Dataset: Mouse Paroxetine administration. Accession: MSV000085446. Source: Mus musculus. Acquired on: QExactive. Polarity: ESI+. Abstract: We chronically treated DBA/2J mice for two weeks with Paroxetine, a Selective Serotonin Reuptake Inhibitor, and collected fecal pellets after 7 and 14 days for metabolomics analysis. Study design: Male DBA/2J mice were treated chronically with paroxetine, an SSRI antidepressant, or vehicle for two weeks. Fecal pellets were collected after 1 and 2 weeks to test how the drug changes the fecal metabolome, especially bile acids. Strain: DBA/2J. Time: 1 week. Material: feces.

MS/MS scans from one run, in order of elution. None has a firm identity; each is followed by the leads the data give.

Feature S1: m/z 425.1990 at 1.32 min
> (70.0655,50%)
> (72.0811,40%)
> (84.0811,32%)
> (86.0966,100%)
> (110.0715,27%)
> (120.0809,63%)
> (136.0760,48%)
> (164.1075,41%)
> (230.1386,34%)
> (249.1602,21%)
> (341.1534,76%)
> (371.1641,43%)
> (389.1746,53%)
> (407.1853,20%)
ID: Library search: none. Formula candidates: C23H26FN4O3+ 0.19. By mass alone: 164.1075 C10H14NO+, 86.0966 C5H12N+, 84.0811 C5H10N+, 72.0811 C4H10N+, 70.0655 C4H8N+.

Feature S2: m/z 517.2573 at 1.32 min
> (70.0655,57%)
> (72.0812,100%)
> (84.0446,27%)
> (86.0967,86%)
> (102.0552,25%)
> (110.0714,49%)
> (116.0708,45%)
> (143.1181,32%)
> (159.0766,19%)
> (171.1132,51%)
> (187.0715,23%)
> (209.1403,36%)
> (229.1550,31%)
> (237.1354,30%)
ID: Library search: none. Formula candidates: C28H38KN4O3+ 0.56. Top candidate: [M+K]+ of C28H38N4O3. If C28H38KN4O3+: fragments: 229.1550 C11H21N2O3+, 209.1403 C10H17N4O+, 171.1132 C8H15N2O2+, 159.0766 C6H11N2O3+, 143.1181 C7H15N2O+, 116.0708 C5H10NO2+, 110.0714 C5H8N3+, 102.0552 C4H8NO2+, 86.0967 C5H12N+, 84.0446 C4H6NO+, 72.0812 C4H10N+, 70.0655 C4H8N+.

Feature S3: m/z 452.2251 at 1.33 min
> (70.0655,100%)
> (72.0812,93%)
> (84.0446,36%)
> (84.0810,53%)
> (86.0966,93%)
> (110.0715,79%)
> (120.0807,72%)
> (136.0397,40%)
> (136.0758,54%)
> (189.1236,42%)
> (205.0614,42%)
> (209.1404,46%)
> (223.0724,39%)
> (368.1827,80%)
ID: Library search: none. Formula candidates: C18H34N3O10+ 0.08. By mass alone: 86.0966 C5H12N+, 84.0810 C5H10N+, 84.0446 C4H6NO+, 72.0812 C4H10N+, 70.0655 C4H8N+.

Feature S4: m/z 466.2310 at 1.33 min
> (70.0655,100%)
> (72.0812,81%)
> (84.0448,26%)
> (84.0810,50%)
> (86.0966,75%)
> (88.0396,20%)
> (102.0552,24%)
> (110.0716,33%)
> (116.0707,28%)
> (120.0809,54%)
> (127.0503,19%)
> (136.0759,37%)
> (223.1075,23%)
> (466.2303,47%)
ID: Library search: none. No formula scored well. By mass alone: 127.0503 C5H7N2O2+, 116.0707 C5H10NO2+, 102.0552 C4H8NO2+, 88.0396 C3H6NO2+, 86.0966 C5H12N+, 84.0810 C5H10N+, 84.0448 C4H6NO+, 72.0812 C4H10N+, 70.0655 C4H8N+.

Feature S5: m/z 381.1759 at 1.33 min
> (70.0656,34%) "C4H8N+"
> (72.0812,27%) "C4H10N+"
> (74.0604,33%) "C3H8NO+"
> (84.0447,13%) "C4H6NO+"
> (84.0811,22%) "C5H10N+"
> (86.0966,36%) "C5H12N+"
> (101.0711,17%) "C4H9N2O+"
> (116.0708,15%) "C5H10NO2+"
> (120.0809,39%)
> (166.0864,17%) "C9H12NO2+"
> (173.1287,100%) "C8H17N2O2+"
> (188.1032,22%) "C7H14N3O3+"
> (201.1236,31%) "C9H17N2O3+"
> (216.0981,21%) "C8H14N3O4+"
ID: Tentatively Asn-Thr-Phe, CC(O)C(NC(=O)C(N)CC(N)=O)C(=O)NC(Cc1ccccc1)C(=O)O or a related isomer (C17H24N4O6, [M+H]+). A better scan would help confirm this.
Structure candidates for C17H24N4O6 [M+H]+, most likely first: 54% Asn-Thr-Phe, CC(O)C(NC(=O)C(N)CC(N)=O)C(=O)NC(Cc1ccccc1)C(=O)O; 46% not listed

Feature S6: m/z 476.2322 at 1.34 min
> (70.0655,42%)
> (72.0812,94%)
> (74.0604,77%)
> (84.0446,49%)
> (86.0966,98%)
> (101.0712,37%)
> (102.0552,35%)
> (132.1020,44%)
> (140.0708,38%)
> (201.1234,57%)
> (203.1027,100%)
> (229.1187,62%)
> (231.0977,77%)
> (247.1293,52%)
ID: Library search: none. No formula scored well. By mass alone: 102.0552 C4H8NO2+, 101.0712 C4H9N2O+, 86.0966 C5H12N+, 84.0446 C4H6NO+, 74.0604 C3H8NO+, 72.0812 C4H10N+, 70.0655 C4H8N+.

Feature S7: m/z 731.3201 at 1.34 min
> (70.0655,69%) "C4H8N+"
> (72.0813,9%) "C4H10N+"
> (74.0604,15%) "C3H8NO+"
> (84.0446,9%) "C4H6NO+"
> (87.0556,10%) "C3H7N2O+"
> (102.0551,11%) "C4H8NO2+"
> (118.0864,11%) "C5H12NO2+"
> (127.0503,9%) "C5H7N2O2+"
> (143.0819,10%) "C6H11N2O2+"
> (171.0768,14%) "C7H11N2O3+"
> (188.1034,24%) "C7H14N3O3+"
> (209.0917,10%) "C10H13N2O3+"
> (215.1395,100%) "C10H19N2O3+"
> (216.0984,25%)
ID: Ion C29H47N8O14+, likely [M+H]+ of C29H46N8O14; structure open.

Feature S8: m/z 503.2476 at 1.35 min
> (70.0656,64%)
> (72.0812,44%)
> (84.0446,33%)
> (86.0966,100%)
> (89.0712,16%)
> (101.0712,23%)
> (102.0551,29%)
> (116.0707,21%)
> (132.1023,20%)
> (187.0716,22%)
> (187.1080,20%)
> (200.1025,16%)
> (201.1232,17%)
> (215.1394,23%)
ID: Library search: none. No formula scored well. By mass alone: 132.1023 C6H14NO2+, 116.0707 C5H10NO2+, 102.0551 C4H8NO2+, 101.0712 C4H9N2O+, 89.0712 C3H9N2O+, 86.0966 C5H12N+, 84.0446 C4H6NO+, 72.0812 C4H10N+, 70.0656 C4H8N+.

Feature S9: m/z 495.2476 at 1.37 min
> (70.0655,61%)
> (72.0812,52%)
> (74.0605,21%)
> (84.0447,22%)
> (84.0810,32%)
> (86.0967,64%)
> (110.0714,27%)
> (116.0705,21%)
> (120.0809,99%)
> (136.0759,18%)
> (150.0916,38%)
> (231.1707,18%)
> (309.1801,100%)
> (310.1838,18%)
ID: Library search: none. No formula scored well. By mass alone: 116.0705 C5H10NO2+, 86.0967 C5H12N+, 84.0810 C5H10N+, 84.0447 C4H6NO+, 74.0605 C3H8NO+, 72.0812 C4H10N+, 70.0655 C4H8N+.

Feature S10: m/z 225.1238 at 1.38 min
> (84.0810,16%) "C5H10N+"
> (120.0809,3%)
> (130.0863,8%) "C6H12NO2+ (C5H5NO lost)"
> (134.0965,84%) "C9H12N+ (C2H5NO3 lost)"
> (135.0999,8%)
> (136.0757,4%) "C8H10NO+ (C3H7NO2 lost)"
> (151.0392,8%) "C8H7O3+ (C3H10N2 lost)"
> (161.1075,100%) "C10H13N2+ (CH2O2 + H2O lost)"
> (162.1108,12%)
> (165.0550,3%)
> (179.1181,9%) "C10H15N2O+ (CH2O2 lost)"
> (197.1286,22%) "C10H17N2O2+ (CO lost)"
> (225.1235,14%) "C11H17N2O3+ (precursor)"
ID: Ion C11H17N2O3+, likely [M+H]+ of C11H16N2O3; structure open. Likely class: Carboxylic acids and derivatives.
Structure candidates for C11H16N2O3 [M+H]+, most likely first: 20% 2-amino-6-(2-formylpyrrol-1-yl)hexanoic acid, NC(CCCCn1cccc1C=O)C(=O)O; 5% O=CNC(CCCCn1cccc1)C(=O)O (in silico); 75% not listed

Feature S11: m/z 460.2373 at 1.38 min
> (70.0655,32%) "C4H8N+"
> (72.0812,68%) "C4H10N+"
> (84.0446,19%) "C4H6NO+"
> (84.0810,14%) "C5H10N+"
> (86.0966,100%) "C5H12N+"
> (101.0710,14%) "C4H9N2O+"
> (102.0551,25%) "C4H8NO2+"
> (116.0706,15%) "C5H10NO2+"
> (129.0659,14%) "C5H9N2O2+"
> (129.1022,14%) "C6H13N2O+"
> (132.1021,16%) "C6H14NO2+"
> (173.0923,14%) "C7H13N2O3+"
> (197.1286,18%) "C10H17N2O2+"
> (201.0868,20%) "C8H13N2O4+"
ID: Ion C19H34N5O8+, likely [M+H]+ of C19H33N5O8; structure open.

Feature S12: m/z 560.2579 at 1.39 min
> (70.0655,95%) "C4H8N+"
> (72.0812,26%) "C4H10N+"
> (74.0604,16%) "C3H8NO+"
> (84.0446,21%) "C4H6NO+"
> (84.0810,12%) "C5H10N+"
> (86.0966,62%) "C5H12N+"
> (87.0556,11%) "C3H7N2O+"
> (88.0396,13%) "C3H6NO2+"
> (101.0712,13%) "C4H9N2O+"
> (102.0550,24%) "C4H8NO2+"
> (116.0708,13%) "C5H10NO2+"
> (129.1026,11%) "C6H13N2O+"
> (201.1242,10%) "C9H17N2O3+"
> (215.1393,100%) "C10H19N2O3+"
ID: Best ion formula, uncertain: C23H38N5O11+.

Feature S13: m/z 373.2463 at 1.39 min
> (70.0655,27%) "C4H8N+"
> (72.0812,22%) "C4H10N+"
> (84.0446,9%) "C4H6NO+"
> (84.0810,10%) "C5H10N+"
> (86.0966,100%) "C5H12N+"
> (116.0707,9%) "C5H10NO2+"
> (129.1023,5%) "C6H13N2O+"
> (130.0501,24%) "C5H8NO3+"
> (147.0766,47%) "C5H11N2O3+"
> (185.1648,7%) "C10H21N2O+"
> (199.1807,31%) "C11H23N2O+"
> (203.1026,9%) "C8H15N2O4+"
> (227.1756,11%) "C12H23N2O2+"
> (260.1606,5%) "C11H22N3O4+"
ID: Tentatively Ile-Ile-Gln, CCC(C)C(N)C(=O)NC(C(=O)NC(CCC(N)=O)C(=O)O)C(C)CC or a related isomer (C17H32N4O5, [M+H]+).
Structure candidates for C17H32N4O5 [M+H]+, most likely first: 12% Ile-Ile-Gln, CCC(C)C(N)C(=O)NC(C(=O)NC(CCC(N)=O)C(=O)O)C(C)CC; 4% Ile-Leu-Gln, CCC(C)C(N)C(=O)NC(CC(C)C)C(=O)NC(CCC(N)=O)C(=O)O; 3% Leu-Leu-Gln, CC(C)CC(N)C(=O)NC(CC(C)C)C(=O)NC(CCC(N)=O)C(=O)O; 81% not listed

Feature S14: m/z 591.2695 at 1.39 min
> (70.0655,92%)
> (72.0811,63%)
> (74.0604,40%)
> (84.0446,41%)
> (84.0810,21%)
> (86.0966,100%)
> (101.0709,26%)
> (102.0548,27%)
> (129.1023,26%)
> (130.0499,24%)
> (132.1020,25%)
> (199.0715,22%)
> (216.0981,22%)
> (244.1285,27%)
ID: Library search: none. No formula scored well. By mass alone: 130.0499 C5H8NO3+, 102.0548 C4H8NO2+, 101.0709 C4H9N2O+, 86.0966 C5H12N+, 84.0810 C5H10N+, 84.0446 C4H6NO+, 74.0604 C3H8NO+, 72.0811 C4H10N+, 70.0655 C4H8N+.

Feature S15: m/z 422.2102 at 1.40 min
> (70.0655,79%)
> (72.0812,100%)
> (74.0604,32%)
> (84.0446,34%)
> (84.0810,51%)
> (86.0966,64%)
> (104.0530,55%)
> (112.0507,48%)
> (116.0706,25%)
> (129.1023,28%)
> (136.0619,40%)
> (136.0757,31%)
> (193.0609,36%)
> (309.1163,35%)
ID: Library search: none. Formula candidates: C21H32N3O4S+ 0.12. By mass alone: 116.0706 C5H10NO2+, 86.0966 C5H12N+, 84.0810 C5H10N+, 84.0446 C4H6NO+, 74.0604 C3H8NO+, 72.0812 C4H10N+, 70.0655 C4H8N+.

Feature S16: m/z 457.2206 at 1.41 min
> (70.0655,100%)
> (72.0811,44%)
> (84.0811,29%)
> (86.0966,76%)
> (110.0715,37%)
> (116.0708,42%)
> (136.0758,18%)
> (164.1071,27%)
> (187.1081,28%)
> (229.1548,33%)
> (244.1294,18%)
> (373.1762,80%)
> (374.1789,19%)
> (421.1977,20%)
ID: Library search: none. No formula scored well. By mass alone: 116.0708 C5H10NO2+, 86.0966 C5H12N+, 84.0811 C5H10N+, 72.0811 C4H10N+, 70.0655 C4H8N+.

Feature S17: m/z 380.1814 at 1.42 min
> (70.0655,9%) "C4H8N+"
> (72.0812,54%) "C4H10N+"
> (74.0604,6%) "C3H8NO+"
> (84.0810,5%) "C5H10N+"
> (86.0966,17%) "C5H12N+"
> (120.0809,100%)
> (121.0843,8%)
> (166.0866,4%) "C9H12NO2+"
> (177.1024,4%)
> (216.0986,4%) "C8H14N3O4+"
> (219.1496,41%) "C13H19N2O+"
> (220.1530,6%)
> (247.1443,13%) "C14H19N2O2+"
> (281.1131,12%) "C13H17N2O5+ (C5H9NO lost)"
ID: Tentatively Val-Phe-Asp, CC(C)C(N)C(=O)NC(Cc1ccccc1)C(=O)NC(CC(=O)O)C(=O)O or a related isomer (C18H25N3O6, [M+H]+). Likely class: Polypeptides.
Structure candidates for C18H25N3O6 [M+H]+, most likely first: 62% Val-Phe-Asp, CC(C)C(N)C(=O)NC(Cc1ccccc1)C(=O)NC(CC(=O)O)C(=O)O; 38% not listed

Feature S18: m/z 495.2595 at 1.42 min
> (70.0655,100%) "C4H8N+"
> (72.0812,43%) "C4H10N+"
> (74.0604,25%) "C3H8NO+"
> (84.0809,29%) "C5H10N+"
> (86.0967,63%) "C5H12N+"
> (110.0714,80%) "C5H8N3+"
> (116.0707,30%) "C5H10NO2+"
> (120.0810,55%)
> (129.1024,21%) "C6H13N2O+"
> (136.0757,21%) "C8H10NO+"
> (150.0918,28%) "C9H12NO+"
> (229.1546,28%) "C11H21N2O3+"
> (235.1200,33%) "C11H15N4O2+"
> (309.1804,75%) "C16H25N2O4+"
ID: Ion C22H35N6O7+, likely [M+H]+ of C22H34N6O7; structure open.
Structure candidates for C22H34N6O7 [M+H]+, most likely first: 7% CCC(C)C(NC(=O)C(CCC(=O)O)NC(=O)C1CCCN1C(=O)C(N)Cc1cnc[nH]1)C(=O)O (in silico); 6% CC(C)CC(NC(=O)C(CCC(=O)O)NC(=O)C1CCCN1C(=O)C(N)Cc1cnc[nH]1)C(=O)O (in silico); 87% not listed

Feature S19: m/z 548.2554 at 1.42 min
> (70.0655,88%) "C4H8N+"
> (72.0812,67%) "C4H10N+"
> (81.0338,88%) "C5H5O+"
> (84.0445,31%) "C4H6NO+"
> (84.0811,22%) "C5H10N+"
> (86.0966,100%) "C5H12N+"
> (101.0711,28%) "C4H9N2O+"
> (102.0552,27%) "C4H8NO2+"
> (127.0504,25%) "C5H7N2O2+"
> (187.1078,69%) "C8H15N2O3+"
> (215.1032,29%) "C9H15N2O4+"
> (215.1404,21%) "C10H19N2O3+"
> (225.0876,22%) "C10H13N2O4+"
> (330.1308,24%) "C13H20N3O7+"
ID: Best ion formula, uncertain: C22H38N5O11+. A better scan would help confirm this.

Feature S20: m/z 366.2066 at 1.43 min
> (70.0655,50%) "C4H8N+"
> (72.0812,26%) "C4H10N+"
> (84.0810,30%) "C5H10N+"
> (86.0603,54%) "C4H8NO+"
> (86.0966,100%) "C5H12N+"
> (120.0809,28%)
> (132.1021,27%) "C6H14NO2+"
> (136.0759,79%) "C8H10NO+"
> (142.0501,24%) "C6H8NO3+"
> (203.1395,23%) "C9H19N2O3+"
> (245.1499,38%) "C11H21N2O4+"
> (249.1597,38%) "C14H21N2O2+"
> (252.0958,18%)
> (281.1491,15%)
ID: Best ion formula, uncertain: C15H32N3O5S+. Another ion of the same compound would help confirm this.

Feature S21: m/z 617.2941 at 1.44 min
> (70.0656,100%) "C4H8N+"
> (72.0812,36%) "C4H10N+"
> (84.0447,52%) "C4H6NO+"
> (84.0810,30%) "C5H10N+"
> (86.0965,94%) "C5H12N+"
> (87.0555,36%) "C3H7N2O+"
> (101.0712,98%) "C4H9N2O+"
> (110.0714,23%) "C5H8N3+"
> (116.0710,30%) "C5H10NO2+"
> (141.0659,25%) "C6H9N2O2+"
> (158.0930,55%) "C6H12N3O2+"
> (186.0873,45%) "C7H12N3O3+"
> (215.1396,26%) "C10H19N2O3+"
> (314.1446,28%)
ID: Best ion formula, uncertain: C29H41N6O9+. This spectrum alone may not be enough to confirm it.

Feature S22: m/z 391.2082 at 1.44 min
> (70.0655,14%) "C4H8N+"
> (86.0966,27%) "C5H12N+"
> (116.0707,37%) "C5H10NO2+"
> (149.0236,41%) "C8H5O3+"
> (164.1073,26%) "C10H14NO+"
> (212.1284,15%) "C11H18NO3+"
> (229.1550,24%) "C11H21N2O3+"
> (230.1390,82%) "C11H20NO4+"
> (307.1649,100%) "C16H23N2O4+ (CH8O4 lost)"
> (308.1682,19%)
> (355.1870,92%) "C17H27N2O6+ (2 H2O lost)"
> (356.1903,21%)
> (373.1977,25%) "C17H29N2O7+ (H2O lost)"
> (391.2079,12%) "C17H31N2O8+ (precursor)"
ID: Best ion formula, uncertain: C17H31N2O8+. This spectrum alone may not be enough to confirm it.

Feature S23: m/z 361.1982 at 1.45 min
> (70.0655,15%) "C4H8N+"
> (86.0966,73%) "C5H12N+"
> (116.0707,22%) "C5H10NO2+"
> (156.0770,10%)
> (164.1073,24%) "C10H14NO+"
> (182.1176,11%) "C10H16NO2+"
> (199.1806,14%) "C11H23N2O+"
> (200.1281,100%) "C10H18NO3+"
> (201.1321,11%)
> (218.1391,15%) "C10H20NO4+"
> (307.1649,55%) "C16H23N2O4+ (3 H2O lost)"
> (308.1680,10%)
> (325.1760,40%) "C16H25N2O5+ (2 H2O lost)"
> (343.1868,17%) "C16H27N2O6+ (H2O lost)"
ID: Ion C16H29N2O7+, likely [M+H]+ of C16H28N2O7; structure open. Likely class: Carboxylic acids and derivatives.

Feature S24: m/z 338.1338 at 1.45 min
> (70.0655,12%) "C4H8N+"
> (72.0811,11%) "C4H10N+"
> (84.0810,13%) "C5H10N+"
> (86.0966,15%) "C5H12N+"
> (88.0395,11%) "C3H6NO2+"
> (120.0809,100%)
> (127.0503,17%) "C5H7N2O2+"
> (136.0758,19%) "C8H10NO+"
> (145.0608,14%) "C5H9N2O3+"
> (166.0864,56%) "C9H12NO2+"
> (176.1072,13%) "C11H14NO+"
> (193.0973,19%) "C10H13N2O2+"
> (223.1080,13%) "C11H15N2O3+"
> (274.1185,15%) "C14H16N3O3+ (CH2O2 + H2O lost)"
ID: Tentatively Asp-Gly-Phe, NC(CC(=O)O)C(=O)NCC(=O)NC(Cc1ccccc1)C(=O)O or a related isomer (C15H19N3O6, [M+H]+).
Structure candidates for C15H19N3O6 [M+H]+, most likely first: 11% Asp-Gly-Phe, NC(CC(=O)O)C(=O)NCC(=O)NC(Cc1ccccc1)C(=O)O; 89% not listed

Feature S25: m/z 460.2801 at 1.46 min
> (70.0655,20%) "C4H8N+"
> (72.0812,100%) "C4H10N+"
> (86.0966,65%) "C5H12N+"
> (101.0711,15%) "C4H9N2O+"
> (129.0659,27%) "C5H9N2O2+"
> (132.1020,18%) "C6H14NO2+"
> (173.0923,19%) "C7H13N2O3+"
> (196.1446,36%) "C10H18N3O+"
> (197.1288,28%) "C10H17N2O2+"
> (201.0871,20%) "C8H13N2O4+"
> (214.1552,41%) "C10H20N3O2+"
> (224.1398,18%) "C11H18N3O2+"
> (242.1501,18%) "C11H20N3O3+"
> (258.1082,20%) "C10H16N3O5+"
ID: Ion C20H38N5O7+, likely [M+H]+ of C20H37N5O7; structure open.

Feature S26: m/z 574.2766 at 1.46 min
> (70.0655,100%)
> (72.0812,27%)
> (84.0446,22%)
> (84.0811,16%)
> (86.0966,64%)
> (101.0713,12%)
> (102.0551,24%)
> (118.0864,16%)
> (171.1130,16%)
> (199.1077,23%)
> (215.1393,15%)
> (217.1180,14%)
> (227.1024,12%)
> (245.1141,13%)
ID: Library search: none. No formula scored well. By mass alone: 118.0864 C5H12NO2+, 102.0551 C4H8NO2+, 101.0713 C4H9N2O+, 86.0966 C5H12N+, 84.0811 C5H10N+, 84.0446 C4H6NO+, 72.0812 C4H10N+, 70.0655 C4H8N+.

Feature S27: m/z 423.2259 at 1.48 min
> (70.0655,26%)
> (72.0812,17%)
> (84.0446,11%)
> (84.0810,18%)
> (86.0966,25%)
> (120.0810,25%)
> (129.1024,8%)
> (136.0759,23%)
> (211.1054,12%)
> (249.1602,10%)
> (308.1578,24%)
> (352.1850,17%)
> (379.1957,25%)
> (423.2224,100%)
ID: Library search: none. No formula scored well. By mass alone: 86.0966 C5H12N+, 84.0810 C5H10N+, 84.0446 C4H6NO+, 72.0812 C4H10N+, 70.0655 C4H8N+.

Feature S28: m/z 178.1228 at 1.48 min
> (58.0657,19%) "C3H8N+"
> (59.0735,2%)
> (73.0288,8%)
> (91.0544,9%) "C7H7+ (C4H9NO lost)"
> (105.0336,3%) "C7H5O+ (C4H11N lost)"
> (119.0493,44%) "C8H7O+ (C3H9N lost)"
> (120.0527,4%)
> (128.9510,4%)
> (134.0602,2%) "C8H8NO+ (C3H8 lost)"
> (135.9455,1%)
> (146.9614,2%)
> (149.0123,2%)
> (153.9563,1%)
> (178.1226,100%) "C11H16NO+ (precursor)"
ID: Tentatively trimethyl(phenacyl)azanium, C[N+](C)(C)CC(=O)c1ccccc1 (C11H16NO, [M]+).
Structure candidates for C11H16NO [M]+, most likely first: 56% trimethyl(phenacyl)azanium, C[N+](C)(C)CC(=O)c1ccccc1; 44% not listed

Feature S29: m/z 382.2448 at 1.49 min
> (70.0655,14%) "C4H8N+"
> (72.0812,33%) "C4H10N+"
> (86.0966,29%) "C5H12N+"
> (110.0715,100%) "C5H8N3+"
> (120.0810,41%)
> (121.0844,18%)
> (138.0664,11%) "C6H8N3O+"
> (166.0864,12%) "C9H12NO2+"
> (178.1341,26%) "C10H16N3+"
> (189.0873,15%) "C7H13N2O4+"
> (220.1532,12%)
> (223.1558,72%) "C11H19N4O+"
> (251.1508,45%) "C12H19N4O2+"
> (382.2460,15%) "C18H32N5O4+ (precursor)"
ID: Tentatively CCC(C)C(NC(=O)C(Cc1cnc[nH]1)NC(=O)C(N)CC(C)C)C(=O)O or a related isomer (C18H31N5O4, [M+H]+). Likely class: Polypeptides.
